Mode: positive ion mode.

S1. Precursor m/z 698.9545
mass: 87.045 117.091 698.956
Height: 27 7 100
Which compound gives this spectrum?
Likely siloxane background ion. A better scan would help confirm this. tR 9.8 min.

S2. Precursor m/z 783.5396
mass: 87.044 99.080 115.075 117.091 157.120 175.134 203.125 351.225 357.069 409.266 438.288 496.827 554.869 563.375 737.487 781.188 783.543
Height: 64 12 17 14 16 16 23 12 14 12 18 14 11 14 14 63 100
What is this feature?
By mass alone: 117.091 C6H13O2+, 87.044 C4H7O2+. No confident formula. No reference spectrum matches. tR 10.3 min.

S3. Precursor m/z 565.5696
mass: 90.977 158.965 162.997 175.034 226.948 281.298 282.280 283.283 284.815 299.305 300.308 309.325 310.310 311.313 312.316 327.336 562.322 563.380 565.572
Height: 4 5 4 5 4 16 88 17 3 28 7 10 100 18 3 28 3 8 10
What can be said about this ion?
[M+H]+ of C36H72N2O2; a weak lead is N-[2-(hexadecanoylamino)ethyl]octadecanamide, CCCCCCCCCCCCCCCCCC(=O)NCCNC(=O)CCCCCCCCCCCCCCC or something close to it. A better scan would help confirm this. tR 10.6 min.
Candidates for C36H72N2O2 [M+H]+, with the chance of each: N-[2-(hexadecanoylamino)ethyl]octadecanamide, CCCCCCCCCCCCCCCCCC(=O)NCCNC(=O)CCCCCCCCCCCCCCC (68%) | none of these (32%)
Assigned peaks: 282.280 = C18H36NO+ | 299.305 = C18H39N2O+ | 309.325 = C20H41N2+ | 310.310 = C20H40NO+ | 327.336 = C20H43N2O+

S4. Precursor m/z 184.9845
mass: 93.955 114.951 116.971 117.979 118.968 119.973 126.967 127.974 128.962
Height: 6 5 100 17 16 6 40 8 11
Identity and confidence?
Likely inorganic or metal-containing ion. tR 10.8 min.

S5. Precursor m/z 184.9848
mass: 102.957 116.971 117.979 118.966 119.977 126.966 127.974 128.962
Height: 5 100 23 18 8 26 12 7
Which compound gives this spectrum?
Likely inorganic or metal-containing ion. tR 11.2 min.

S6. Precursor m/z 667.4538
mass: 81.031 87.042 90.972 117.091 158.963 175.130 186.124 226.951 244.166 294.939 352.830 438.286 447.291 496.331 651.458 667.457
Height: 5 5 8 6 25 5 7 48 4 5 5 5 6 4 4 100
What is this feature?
By mass alone: 117.091 C6H13O2+, 87.042 C4H7O2+. No confident formula. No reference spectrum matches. tR 11.7 min.

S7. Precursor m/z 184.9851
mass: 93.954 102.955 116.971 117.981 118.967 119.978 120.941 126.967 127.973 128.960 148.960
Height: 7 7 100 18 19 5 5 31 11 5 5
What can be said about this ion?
Likely inorganic or metal-containing ion. tR 11.8 min.

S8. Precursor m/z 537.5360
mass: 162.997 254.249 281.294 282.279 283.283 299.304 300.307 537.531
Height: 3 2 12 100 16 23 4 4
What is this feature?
[M+H]+ of C34H68N2O2; a weak lead is N-[2-(hexadecanoylamino)ethyl]hexadecanamide, CCCCCCCCCCCCCCCC(=O)NCCNC(=O)CCCCCCCCCCCCCCC or something close to it. tR 11.9 min.
Candidates for C34H68N2O2 [M+H]+, with the chance of each: N-[2-(hexadecanoylamino)ethyl]hexadecanamide, CCCCCCCCCCCCCCCC(=O)NCCNC(=O)CCCCCCCCCCCCCCC (68%) | none of these (32%)
Assigned peaks: 281.294 = C18H37N2+ | 282.279 = C18H36NO+ | 299.304 = C18H39N2O+ | 537.531 = precursor

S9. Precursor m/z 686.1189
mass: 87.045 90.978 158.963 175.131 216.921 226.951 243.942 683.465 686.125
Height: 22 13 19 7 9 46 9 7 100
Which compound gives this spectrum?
Likely inorganic or metal-containing ion. tR 11.9 min.

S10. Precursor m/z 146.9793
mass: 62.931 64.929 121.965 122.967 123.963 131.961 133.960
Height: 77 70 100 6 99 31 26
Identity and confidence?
Likely inorganic or metal-containing ion. tR 12.2 min.

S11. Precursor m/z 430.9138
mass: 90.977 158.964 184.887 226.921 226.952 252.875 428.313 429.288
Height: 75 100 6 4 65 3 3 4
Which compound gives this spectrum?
Reads as salt cluster ion (C6H6O12Na7+). tR 12.2 min.

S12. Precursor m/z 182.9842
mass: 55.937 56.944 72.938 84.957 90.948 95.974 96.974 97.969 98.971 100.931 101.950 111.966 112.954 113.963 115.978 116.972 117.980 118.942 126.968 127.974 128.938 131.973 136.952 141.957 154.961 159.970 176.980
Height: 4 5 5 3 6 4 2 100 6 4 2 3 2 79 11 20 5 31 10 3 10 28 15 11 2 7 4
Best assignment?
Likely inorganic or metal-containing ion. tR 12.4 min.

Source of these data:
Species: Mus musculus
Mass spectrometer: maXis
Preparation in this study: C18 reversed-phase UHPLC on a Bruker maXis Impact, positive polarity LC-MS/MS.
Study design: Mouse samples analysed by C18 reversed-phase LC-MS/MS in 96-well plate format as part of a SEED project.
Method: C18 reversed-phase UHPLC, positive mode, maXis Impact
Study: SEED - select analysis files
MassIVE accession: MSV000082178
